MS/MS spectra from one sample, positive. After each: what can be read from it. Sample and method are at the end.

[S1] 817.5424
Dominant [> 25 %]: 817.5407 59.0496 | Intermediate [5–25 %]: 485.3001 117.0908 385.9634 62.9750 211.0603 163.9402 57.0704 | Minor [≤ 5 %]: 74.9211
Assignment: Low-mass fragments fit 59.0496 C3H7O+, 57.0704 C4H9+. Formula: undetermined. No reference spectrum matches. Elutes at 561 s.

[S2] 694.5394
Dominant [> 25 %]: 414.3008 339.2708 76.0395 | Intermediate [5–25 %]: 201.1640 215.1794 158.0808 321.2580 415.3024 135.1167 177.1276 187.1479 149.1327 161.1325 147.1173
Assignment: [M+H-H2O]+ of C44H73NO6; a weak lead is CCCCCC=CCC=CCCCCCCCC(=O)OC1CCC2(C)C(CCC3C2CC(O)C2(C)C(C(C)CCC(=O)NCC(=O)O)CCC32)C1 or something close to it. A better scan would help confirm this. Elutes at 563 s.
Peak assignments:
414.3008 C26H40NO3+
321.2580 C24H33+
215.1794 C16H23+
201.1640 C15H21+
187.1479 C14H19+
177.1276 C12H17O+
161.1325 C12H17+
158.0808 C7H12NO3+
149.1327 C11H17+
147.1173 C11H15+
135.1167 C10H15+
76.0395 C2H6NO2+
Structure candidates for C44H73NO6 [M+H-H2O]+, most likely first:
CCCCCC=CCC=CCCCCCCCC(=O)OC1CCC2(C)C(CCC3C2CC(O)C2(C)C(C(C)CCC(=O)NCC(=O)O)CCC32)C1, p=0.53
something else, p=0.47

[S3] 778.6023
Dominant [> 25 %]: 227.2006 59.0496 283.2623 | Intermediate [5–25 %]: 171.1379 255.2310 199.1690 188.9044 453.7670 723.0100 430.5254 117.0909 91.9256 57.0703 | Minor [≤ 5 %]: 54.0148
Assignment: Low-mass fragments fit 59.0496 C3H7O+, 57.0703 C4H9+. Formula: undetermined. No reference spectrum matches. Elutes at 564 s.

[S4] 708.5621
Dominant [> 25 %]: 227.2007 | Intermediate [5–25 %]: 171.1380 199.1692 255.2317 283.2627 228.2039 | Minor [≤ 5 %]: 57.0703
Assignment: [M+NH4]+ of C38H74O10; a weak lead is CCCCCCCCCCCC(=O)OCCOCCOCCOCCOCCOCCOCCOC(=O)CCCCCCCCCCC or something close to it. Likely class: Glycerolipids. Elutes at 566 s.
Peak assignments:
283.2627 C18H35O2+
255.2317 C16H31O2+
227.2007 C14H27O2+
199.1692 C12H23O2+
171.1380 C10H19O2+
Structure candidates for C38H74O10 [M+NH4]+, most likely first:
CCCCCCCCCCCC(=O)OCCOCCOCCOCCOCCOCCOCCOC(=O)CCCCCCCCCCC, p=0.67
something else, p=0.33

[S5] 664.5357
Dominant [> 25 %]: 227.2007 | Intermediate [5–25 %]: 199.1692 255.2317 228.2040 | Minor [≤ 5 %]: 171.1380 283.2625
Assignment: [M+NH4]+ of C36H70O9; a weak lead is CCCCCCCCCCCCCCCC(=O)OCCOCCOCCOCCOCCOCCOC(=O)CCCCCCC or something close to it. Elutes at 568 s.
Peak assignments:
255.2317 C16H31O2+
227.2007 C14H27O2+
199.1692 C12H23O2+
Structure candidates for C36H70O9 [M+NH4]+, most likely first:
CCCCCCCCCCCCCCCC(=O)OCCOCCOCCOCCOCCOCCOC(=O)CCCCCCC, p=0.29
CCCCCCCCCCCC(=O)OCCOCCOCCOCCOCCOCCOC(=O)CCCCCCCCCCC, p=0.28
CCCCCCCCCCCCCC(=O)OCCOCCOCCOCCOCCOCCOC(=O)CCCCCCCCC (in silico), p=0.04
something else, p=0.39

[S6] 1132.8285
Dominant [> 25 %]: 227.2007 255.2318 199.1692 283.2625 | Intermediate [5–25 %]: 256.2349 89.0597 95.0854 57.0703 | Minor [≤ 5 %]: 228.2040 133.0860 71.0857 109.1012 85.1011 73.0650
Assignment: Ion formula probably C58H118NO19+. Elutes at 569 s.
Peak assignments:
283.2625 C18H35O2+
255.2318 C16H31O2+
227.2007 C14H27O2+
199.1692 C12H23O2+
95.0854 C7H11+
89.0597 C4H9O2+
57.0703 C4H9+
Structure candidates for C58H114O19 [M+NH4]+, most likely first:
CCCCCCCCCCCCCC(=O)OCCOCCOCCOCCOCCOCCOCCOCCOCCOCCOCCOCCOCCOCCOCCOCCOC(=O)CCCCCCCCCCC (in silico), p=0.16
something else, p=0.84

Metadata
Source: Homo sapiens
Mass spectrometer: Q Exactive
Study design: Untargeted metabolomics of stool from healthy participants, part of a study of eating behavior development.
Sample: clinical group: healthy; extract: ethanol-water (9:1); material: stool; method: C18 RP-UHPLC, Q Exactive, positive mode
Project: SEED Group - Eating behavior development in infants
Tags: Metabolomics
